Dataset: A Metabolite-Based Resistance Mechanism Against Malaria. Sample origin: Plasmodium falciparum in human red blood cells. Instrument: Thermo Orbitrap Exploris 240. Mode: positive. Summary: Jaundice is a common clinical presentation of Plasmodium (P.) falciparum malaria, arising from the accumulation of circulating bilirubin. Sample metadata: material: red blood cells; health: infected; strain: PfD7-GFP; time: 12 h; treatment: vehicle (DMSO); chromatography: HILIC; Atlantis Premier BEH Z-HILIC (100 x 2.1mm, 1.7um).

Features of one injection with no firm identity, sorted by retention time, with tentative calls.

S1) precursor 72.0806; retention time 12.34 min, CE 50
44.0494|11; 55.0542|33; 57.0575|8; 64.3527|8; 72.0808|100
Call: Fragments: 55.0542 C4H7+, 44.0494 C2H6N+. C4H10N+; most likely C4H9N as [M+H]+. No structure assigned. (p = 0.91).
Possible structures (probability): Pyrrolidine, C1CCNC1 as [M+H]+: 0.21 | 1-amino-2-methylpropan-2-ol, CC(C)(O)CN as [M+H-H2O]+: 0.05 | none of these: 0.74

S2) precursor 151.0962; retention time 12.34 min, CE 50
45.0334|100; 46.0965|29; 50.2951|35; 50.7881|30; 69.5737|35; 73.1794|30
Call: Composition C6H15O4+; not identified further. This scan alone may not settle the call. Much of the strong signal is not assigned to this ion.

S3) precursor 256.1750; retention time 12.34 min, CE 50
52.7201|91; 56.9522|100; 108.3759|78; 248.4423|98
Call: Tentative composition C10H26NO6+. This ion alone may not settle the call. Much of the strong signal is not assigned to this ion.

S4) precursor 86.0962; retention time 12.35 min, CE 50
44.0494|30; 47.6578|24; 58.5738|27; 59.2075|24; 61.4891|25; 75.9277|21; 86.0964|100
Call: Composition C5H12N+; not identified further. This scan alone may not settle the call.

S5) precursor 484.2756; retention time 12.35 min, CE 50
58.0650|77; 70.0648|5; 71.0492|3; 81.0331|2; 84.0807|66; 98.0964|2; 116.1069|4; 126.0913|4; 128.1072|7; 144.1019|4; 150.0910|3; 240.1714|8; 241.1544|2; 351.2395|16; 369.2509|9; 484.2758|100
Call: Tentative formulas, best first: C21H42NO11+, score 0.11. Fragments with one fitting formula: 128.1072 C7H14NO+, 126.0913 C7H12NO+, 116.1069 C6H14NO+, 84.0807 C5H10N+, 70.0648 C4H8N+, 58.0650 C3H8N+.

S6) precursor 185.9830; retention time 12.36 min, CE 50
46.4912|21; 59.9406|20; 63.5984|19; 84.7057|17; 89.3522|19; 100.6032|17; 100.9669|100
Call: Reads as inorganic or metal-containing ion. This scan alone may not settle the call. (p = 0.78)

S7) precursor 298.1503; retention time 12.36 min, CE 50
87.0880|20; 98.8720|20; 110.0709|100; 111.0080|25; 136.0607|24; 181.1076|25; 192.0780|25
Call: C12H20N5O4+; most likely C12H19N5O4 as [M+H]+. No structure assigned. This scan alone may not settle the call. (p = 0.93).
Possible structures for C12H19N5O4 [M+H]+ (probability): CC(NC(=O)C(C)NC(=O)C(N)Cc1cnc[nH]1)C(=O)O: 0.19 | CC(N)C(=O)NC(Cc1cnc[nH]1)C(=O)NC(C)C(=O)O: 0.04 | none of these: 0.77

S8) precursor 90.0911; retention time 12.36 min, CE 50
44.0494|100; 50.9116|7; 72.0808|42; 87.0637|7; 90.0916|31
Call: [M+H]+ of C4H11NO, probably Dimethylethanolamine, CN(C)CCO. Likely class: Organonitrogen compounds. (p = 0.76) The spectrum may be mixed.
Possible structures for C4H11NO [M+H]+ (probability): Dimethylethanolamine, CN(C)CCO: 0.76 | none of these: 0.24

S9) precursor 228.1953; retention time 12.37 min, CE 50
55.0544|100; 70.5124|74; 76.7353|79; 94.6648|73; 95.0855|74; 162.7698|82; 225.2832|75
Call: Composition C13H26NO2+; not identified further. Much of the strong signal is not assigned to this ion.

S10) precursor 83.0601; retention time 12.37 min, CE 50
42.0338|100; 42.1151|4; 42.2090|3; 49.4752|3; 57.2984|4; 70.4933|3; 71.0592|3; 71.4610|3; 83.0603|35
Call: Composition C4H7N2+; not identified further. This scan alone may not settle the call. (p = 0.98)

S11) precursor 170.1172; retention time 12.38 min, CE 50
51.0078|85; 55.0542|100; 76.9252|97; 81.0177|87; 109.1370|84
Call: Composition C9H16NO2+; not identified further. Much of the strong signal is not assigned to this ion.

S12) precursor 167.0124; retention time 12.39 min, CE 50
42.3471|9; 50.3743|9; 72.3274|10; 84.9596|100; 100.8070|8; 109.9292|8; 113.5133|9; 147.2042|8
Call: Reads as inorganic or metal-containing ion. This scan alone may not settle the call. (p = 0.78)

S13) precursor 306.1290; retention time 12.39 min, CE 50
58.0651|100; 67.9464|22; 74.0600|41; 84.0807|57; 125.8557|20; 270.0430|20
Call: C11H20N3O7+; most likely C11H19N3O7 as [M+H]+. No structure assigned. This scan alone may not settle the call. (p = 0.91)

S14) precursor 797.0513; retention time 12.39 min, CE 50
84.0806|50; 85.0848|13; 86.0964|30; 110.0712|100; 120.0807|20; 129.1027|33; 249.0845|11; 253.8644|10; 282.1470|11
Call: Fragments with one fitting formula: 120.0807 C8H10N+, 110.0712 C5H8N3+, 86.0964 C5H12N+, 84.0806 C5H10N+. The spectrum may be mixed.

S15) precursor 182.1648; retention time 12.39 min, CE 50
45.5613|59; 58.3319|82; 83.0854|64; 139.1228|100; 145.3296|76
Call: Tentative composition C10H20N3+. This scan alone may not settle the call. Much of the strong signal is not assigned to this ion.

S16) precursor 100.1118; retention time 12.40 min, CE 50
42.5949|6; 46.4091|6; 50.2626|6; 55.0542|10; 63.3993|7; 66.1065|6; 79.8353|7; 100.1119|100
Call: Composition C6H14N+; not identified further. This scan alone may not settle the call.

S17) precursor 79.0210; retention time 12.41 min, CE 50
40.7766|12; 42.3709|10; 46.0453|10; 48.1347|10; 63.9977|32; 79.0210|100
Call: Composition C2H7OS+; not identified further. This scan alone may not settle the call.

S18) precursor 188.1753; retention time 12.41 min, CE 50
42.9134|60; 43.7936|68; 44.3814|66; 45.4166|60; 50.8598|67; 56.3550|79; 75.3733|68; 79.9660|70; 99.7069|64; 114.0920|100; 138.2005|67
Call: Composition C9H22N3O+; not identified further. This scan alone may not settle the call. Much of the strong signal is not assigned to this ion.

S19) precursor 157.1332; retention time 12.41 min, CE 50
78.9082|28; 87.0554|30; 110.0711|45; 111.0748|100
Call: Composition C8H17N2O+; not identified further. This scan alone may not settle the call. Much of the strong signal is not assigned to this ion. The spectrum may be mixed.
